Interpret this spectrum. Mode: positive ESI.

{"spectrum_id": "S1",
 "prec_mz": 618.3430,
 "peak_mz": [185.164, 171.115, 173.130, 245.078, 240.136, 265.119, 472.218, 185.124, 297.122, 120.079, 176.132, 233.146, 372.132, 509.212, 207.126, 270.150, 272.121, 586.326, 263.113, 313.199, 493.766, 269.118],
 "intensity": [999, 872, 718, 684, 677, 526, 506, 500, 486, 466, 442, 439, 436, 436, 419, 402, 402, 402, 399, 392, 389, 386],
 "annotation": ["", "C8H15N2O2+", "C8H17N2O2+", "", "C11H18N3O3+", "", "", "", "", "C8H10N+", "", "", "C16H22NO9+", "", "C10H15N4O+", "", "", "C25H44N7O9+ (loss of CH4O)", "", "", "", ""]}
Result: Best ion formula, uncertain: C26H48N7O10+. This spectrum alone may not be enough to confirm it. (p = 0.59). It comes off at 190 s.

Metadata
Organism: Homo sapiens
Instrument: maXis
Study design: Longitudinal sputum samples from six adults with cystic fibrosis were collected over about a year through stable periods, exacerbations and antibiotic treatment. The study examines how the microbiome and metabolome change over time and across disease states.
Sample: extract: ethyl acetate and methanol; method: Bruker maXis Impact II, C18 reversed-phase LC-MS/MS; material: sputum; clinical group: cystic fibrosis
Title: Longitudinal CF Sputum Samples
